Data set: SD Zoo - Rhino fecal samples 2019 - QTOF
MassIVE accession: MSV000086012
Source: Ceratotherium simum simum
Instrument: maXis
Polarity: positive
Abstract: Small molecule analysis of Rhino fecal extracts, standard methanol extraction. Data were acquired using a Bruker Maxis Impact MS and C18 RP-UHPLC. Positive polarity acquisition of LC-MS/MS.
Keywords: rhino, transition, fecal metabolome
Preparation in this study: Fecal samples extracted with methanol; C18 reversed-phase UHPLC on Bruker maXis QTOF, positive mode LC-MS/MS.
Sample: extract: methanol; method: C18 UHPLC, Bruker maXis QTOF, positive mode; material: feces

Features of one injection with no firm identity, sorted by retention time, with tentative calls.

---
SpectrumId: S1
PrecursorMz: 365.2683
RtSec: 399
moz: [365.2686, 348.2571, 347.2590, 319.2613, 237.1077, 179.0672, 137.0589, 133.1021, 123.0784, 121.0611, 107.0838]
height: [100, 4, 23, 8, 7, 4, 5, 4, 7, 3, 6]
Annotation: Mass differences fit CH2O2 to 319.2613. Ion formula probably C22H37O4+. This scan alone may not settle the call.

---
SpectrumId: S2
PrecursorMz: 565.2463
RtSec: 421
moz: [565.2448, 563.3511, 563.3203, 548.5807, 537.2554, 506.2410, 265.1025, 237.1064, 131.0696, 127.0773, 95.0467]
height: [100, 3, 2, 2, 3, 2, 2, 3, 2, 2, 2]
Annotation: Ion formula probably C33H33N4O5+. This scan alone may not settle the call.

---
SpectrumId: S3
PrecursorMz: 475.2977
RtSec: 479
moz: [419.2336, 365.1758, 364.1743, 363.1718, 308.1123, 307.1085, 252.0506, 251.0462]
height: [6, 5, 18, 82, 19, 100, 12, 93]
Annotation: C28H44O4P+; most likely C28H43O4P as [M+H]+. No structure assigned. Estimated probability 0.90.
Structure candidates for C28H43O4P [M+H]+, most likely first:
  bis(2,4-ditert-butylphenyl) hydrogen phosphate, CC(C)(C)c1ccc(OP(=O)(O)Oc2ccc(C(C)(C)C)cc2C(C)(C)C)c(C(C)(C)C)c1 0.30
  bis(2,6-ditert-butylphenyl) hydrogen phosphate, CC(C)(C)c1cccc(C(C)(C)C)c1OP(=O)(O)Oc1c(C(C)(C)C)cccc1C(C)(C)C 0.07
  CC(C)(C)CC(C)(C)c1ccc(OP(=O)(O)Oc2ccc(C(C)(C)CC(C)(C)C)cc2)cc1 0.04
  bis(3,5-ditert-butylphenyl) hydrogen phosphate, CC(C)(C)c1cc(OP(=O)(O)Oc2cc(C(C)(C)C)cc(C(C)(C)C)c2)cc(C(C)(C)C)c1 0.03
  none of these 0.56

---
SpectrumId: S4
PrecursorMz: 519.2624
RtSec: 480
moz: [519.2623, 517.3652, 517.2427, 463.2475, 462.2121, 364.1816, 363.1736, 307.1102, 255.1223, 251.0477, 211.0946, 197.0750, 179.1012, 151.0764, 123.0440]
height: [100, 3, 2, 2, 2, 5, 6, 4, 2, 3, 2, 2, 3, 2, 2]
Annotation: Ion formula probably C24H40N4NaO5S+. This ion alone may not settle the call. Estimated probability 0.56.

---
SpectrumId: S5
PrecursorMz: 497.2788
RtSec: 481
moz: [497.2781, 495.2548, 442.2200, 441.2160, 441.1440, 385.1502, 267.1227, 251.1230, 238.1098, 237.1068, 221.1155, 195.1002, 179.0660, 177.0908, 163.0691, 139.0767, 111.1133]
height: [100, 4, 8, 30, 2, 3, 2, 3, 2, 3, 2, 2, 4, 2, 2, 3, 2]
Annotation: Mass differences fit C4H8 to 441.2160. [M+Na]+ of C28H43O4P; best candidate, uncertain: bis(2,4-ditert-butylphenyl) hydrogen phosphate, CC(C)(C)c1ccc(OP(=O)(O)Oc2ccc(C(C)(C)C)cc2C(C)(C)C)c(C(C)(C)C)c1. Class: Organic phosphoric acids and derivatives. This ion alone may not settle the call. Estimated probability 0.52.

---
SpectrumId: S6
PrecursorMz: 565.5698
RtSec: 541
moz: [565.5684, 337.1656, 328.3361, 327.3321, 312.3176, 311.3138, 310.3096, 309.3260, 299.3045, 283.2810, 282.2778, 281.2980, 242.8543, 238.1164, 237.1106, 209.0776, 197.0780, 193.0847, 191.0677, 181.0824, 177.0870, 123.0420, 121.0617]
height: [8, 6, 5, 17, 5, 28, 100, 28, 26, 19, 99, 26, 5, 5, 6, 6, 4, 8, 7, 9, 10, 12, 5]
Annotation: Likely N-[2-(hexadecanoylamino)ethyl]octadecanamide, CCCCCCCCCCCCCCCCCC(=O)NCCNC(=O)CCCCCCCCCCCCCCC or a close isomer (C36H72N2O2, [M+H]+). Estimated probability 0.72.
Structure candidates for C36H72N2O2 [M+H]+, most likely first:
  N-[2-(hexadecanoylamino)ethyl]octadecanamide, CCCCCCCCCCCCCCCCCC(=O)NCCNC(=O)CCCCCCCCCCCCCCC 0.72
  none of these 0.28

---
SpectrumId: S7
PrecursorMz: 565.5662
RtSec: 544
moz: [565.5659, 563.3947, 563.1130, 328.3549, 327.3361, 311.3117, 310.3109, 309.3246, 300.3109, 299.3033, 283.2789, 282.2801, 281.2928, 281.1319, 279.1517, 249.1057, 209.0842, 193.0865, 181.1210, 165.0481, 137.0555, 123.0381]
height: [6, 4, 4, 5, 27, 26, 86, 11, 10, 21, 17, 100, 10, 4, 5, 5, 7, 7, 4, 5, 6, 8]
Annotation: Ion formula C36H73N2O2+; adduct and structure open. This scan alone may not settle the call.

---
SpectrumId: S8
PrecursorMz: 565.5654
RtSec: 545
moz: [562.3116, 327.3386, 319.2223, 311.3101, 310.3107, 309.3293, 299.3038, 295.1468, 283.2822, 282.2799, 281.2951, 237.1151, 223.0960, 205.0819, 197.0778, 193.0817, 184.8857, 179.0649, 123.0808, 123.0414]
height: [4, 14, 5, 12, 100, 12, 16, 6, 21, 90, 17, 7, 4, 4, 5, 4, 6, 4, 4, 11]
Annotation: Ion formula C36H73N2O2+; adduct and structure open. This scan alone may not settle the call.

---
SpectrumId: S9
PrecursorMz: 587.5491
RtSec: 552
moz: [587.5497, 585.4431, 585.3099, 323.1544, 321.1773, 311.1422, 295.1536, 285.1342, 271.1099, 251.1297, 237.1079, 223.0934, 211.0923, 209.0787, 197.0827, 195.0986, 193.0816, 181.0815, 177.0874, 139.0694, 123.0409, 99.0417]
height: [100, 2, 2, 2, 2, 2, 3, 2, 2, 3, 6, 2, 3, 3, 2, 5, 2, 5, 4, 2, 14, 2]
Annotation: Ion formula probably C36H72N2NaO2+. This ion alone may not settle the call.

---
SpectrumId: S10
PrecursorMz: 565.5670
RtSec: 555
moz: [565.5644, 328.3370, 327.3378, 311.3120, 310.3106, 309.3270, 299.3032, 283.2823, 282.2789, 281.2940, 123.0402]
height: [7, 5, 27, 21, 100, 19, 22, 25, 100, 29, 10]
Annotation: Likely N-[2-(hexadecanoylamino)ethyl]octadecanamide, CCCCCCCCCCCCCCCCCC(=O)NCCNC(=O)CCCCCCCCCCCCCCC or a close isomer (C36H72N2O2, [M+H]+). Estimated probability 0.72.
Structure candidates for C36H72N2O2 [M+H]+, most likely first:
  N-[2-(hexadecanoylamino)ethyl]octadecanamide, CCCCCCCCCCCCCCCCCC(=O)NCCNC(=O)CCCCCCCCCCCCCCC 0.72
  none of these 0.28

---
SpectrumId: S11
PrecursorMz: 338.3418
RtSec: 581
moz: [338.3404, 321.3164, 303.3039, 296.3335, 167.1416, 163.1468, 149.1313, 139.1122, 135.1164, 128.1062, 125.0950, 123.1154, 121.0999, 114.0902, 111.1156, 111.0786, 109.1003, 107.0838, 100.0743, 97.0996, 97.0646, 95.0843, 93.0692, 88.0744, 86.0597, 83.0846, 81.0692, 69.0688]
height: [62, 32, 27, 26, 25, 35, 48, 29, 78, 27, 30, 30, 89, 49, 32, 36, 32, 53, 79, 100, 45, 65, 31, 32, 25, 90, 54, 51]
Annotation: Mass differences fit H2O + NH3 to 303.3039. Fragments: 97.0996 C7H13+, 83.0846 C6H11+. C22H44NO+; most likely C22H43NO as [M+H]+. No structure assigned. Estimated probability 0.95.

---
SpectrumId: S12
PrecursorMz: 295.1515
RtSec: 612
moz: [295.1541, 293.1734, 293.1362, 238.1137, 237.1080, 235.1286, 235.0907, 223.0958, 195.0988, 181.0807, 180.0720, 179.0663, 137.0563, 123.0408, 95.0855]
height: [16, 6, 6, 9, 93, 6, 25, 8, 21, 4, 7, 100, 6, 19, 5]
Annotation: Assigned ions: 235.0907 C11H16NaO4+, 179.0663 C8H12NaO3+, 123.0408 C5H8NaO2+. Ion formula probably C14H24NaO5+. Estimated probability 0.80.
Structure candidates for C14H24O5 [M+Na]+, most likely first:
  1,2-bis[(4S)-2,2-dimethyl-1,3-dioxolan-4-yl]but-3-en-2-ol, C=CC(O)(CC1COC(C)(C)O1)C1COC(C)(C)O1 0.16
  none of these 0.84

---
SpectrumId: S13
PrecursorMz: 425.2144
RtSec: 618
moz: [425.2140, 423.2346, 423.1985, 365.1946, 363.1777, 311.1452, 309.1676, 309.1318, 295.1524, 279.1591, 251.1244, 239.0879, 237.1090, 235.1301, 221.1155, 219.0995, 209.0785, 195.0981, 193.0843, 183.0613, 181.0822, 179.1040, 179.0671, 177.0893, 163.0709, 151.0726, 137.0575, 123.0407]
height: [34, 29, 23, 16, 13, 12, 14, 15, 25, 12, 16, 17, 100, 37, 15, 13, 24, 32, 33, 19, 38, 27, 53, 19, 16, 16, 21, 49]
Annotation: C20H34NaO8+; most likely C20H34O8 as [M+Na]+. No structure assigned. Estimated probability 0.88.

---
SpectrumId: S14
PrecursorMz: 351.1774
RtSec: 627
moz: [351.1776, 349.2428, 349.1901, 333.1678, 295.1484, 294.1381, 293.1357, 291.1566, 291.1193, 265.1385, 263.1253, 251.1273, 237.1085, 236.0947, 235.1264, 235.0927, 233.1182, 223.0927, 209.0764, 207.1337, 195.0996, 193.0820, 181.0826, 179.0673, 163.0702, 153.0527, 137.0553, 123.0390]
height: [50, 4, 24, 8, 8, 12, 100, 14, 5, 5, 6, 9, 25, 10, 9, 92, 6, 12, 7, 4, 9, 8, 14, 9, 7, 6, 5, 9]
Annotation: Mass differences fit C2H4O2 to 291.1566. C17H28NaO6+; most likely C17H28O6 as [M+Na]+. No structure assigned. Estimated probability 0.83.

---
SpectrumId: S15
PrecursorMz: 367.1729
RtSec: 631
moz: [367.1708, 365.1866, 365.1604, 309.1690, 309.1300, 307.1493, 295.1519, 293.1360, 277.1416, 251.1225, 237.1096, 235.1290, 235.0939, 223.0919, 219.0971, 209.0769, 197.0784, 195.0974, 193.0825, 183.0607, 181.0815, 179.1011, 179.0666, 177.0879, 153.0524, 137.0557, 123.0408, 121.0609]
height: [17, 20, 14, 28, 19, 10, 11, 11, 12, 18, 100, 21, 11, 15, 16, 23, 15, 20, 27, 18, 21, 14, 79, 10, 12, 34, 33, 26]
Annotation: Mass differences fit C2H4O2 to 307.1493, C5H8O4 to 235.1290. C17H28NaO7+; most likely C17H28O7 as [M+Na]+. No structure assigned. This scan alone may not settle the call. Estimated probability 0.72.

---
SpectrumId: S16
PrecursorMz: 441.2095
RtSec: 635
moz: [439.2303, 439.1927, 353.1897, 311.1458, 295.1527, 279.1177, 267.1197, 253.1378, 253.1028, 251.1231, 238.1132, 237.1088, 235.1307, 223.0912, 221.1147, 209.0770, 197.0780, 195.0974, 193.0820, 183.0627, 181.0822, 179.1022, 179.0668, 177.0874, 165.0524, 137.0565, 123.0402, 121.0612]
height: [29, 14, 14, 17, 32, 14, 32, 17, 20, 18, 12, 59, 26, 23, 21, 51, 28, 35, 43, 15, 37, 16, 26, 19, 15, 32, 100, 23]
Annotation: Mass differences fit C6H10O4 to 295.1527. C20H34NaO9+; most likely C20H34O9 as [M+Na]+. No structure assigned. This scan alone may not settle the call. Estimated probability 0.72.

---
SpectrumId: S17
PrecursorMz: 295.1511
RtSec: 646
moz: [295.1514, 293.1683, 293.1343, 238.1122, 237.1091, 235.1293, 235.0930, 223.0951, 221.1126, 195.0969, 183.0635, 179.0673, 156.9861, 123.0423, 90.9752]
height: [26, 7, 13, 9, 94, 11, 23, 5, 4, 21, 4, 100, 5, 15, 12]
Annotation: Mass differences fit C2H4O2 to 235.1293. Fragment formulas: 235.0930 C11H16NaO4+, 221.1126 C11H18NaO3+, 195.0969 C9H16NaO3+, 183.0635 C9H11O4+, 179.0673 C8H12NaO3+, 123.0423 C7H7O2+. Ion formula probably C14H24NaO5+. Estimated probability 0.80.
Structure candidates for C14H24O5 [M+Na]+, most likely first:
  1,2-bis[(4S)-2,2-dimethyl-1,3-dioxolan-4-yl]but-3-en-2-ol, C=CC(O)(CC1COC(C)(C)O1)C1COC(C)(C)O1 0.16
  none of these 0.84

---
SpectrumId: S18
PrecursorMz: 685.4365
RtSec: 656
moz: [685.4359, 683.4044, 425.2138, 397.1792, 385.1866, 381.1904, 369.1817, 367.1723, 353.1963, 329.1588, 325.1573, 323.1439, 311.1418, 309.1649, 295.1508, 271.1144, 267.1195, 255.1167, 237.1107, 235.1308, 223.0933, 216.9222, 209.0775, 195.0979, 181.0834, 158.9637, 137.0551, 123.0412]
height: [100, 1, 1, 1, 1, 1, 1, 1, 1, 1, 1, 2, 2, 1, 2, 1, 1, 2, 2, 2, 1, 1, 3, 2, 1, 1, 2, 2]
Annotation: Ion formula C42H63NaO4P+; adduct and structure open. This ion alone may not settle the call.

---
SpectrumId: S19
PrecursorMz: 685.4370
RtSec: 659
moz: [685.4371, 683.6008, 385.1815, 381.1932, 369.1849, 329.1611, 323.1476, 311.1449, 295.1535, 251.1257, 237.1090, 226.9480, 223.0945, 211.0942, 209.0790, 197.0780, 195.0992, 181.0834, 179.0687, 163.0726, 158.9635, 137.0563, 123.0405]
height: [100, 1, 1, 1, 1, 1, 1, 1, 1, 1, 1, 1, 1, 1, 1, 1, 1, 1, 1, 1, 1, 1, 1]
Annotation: Ion formula probably C42H63NaO4P+. This ion alone may not settle the call.
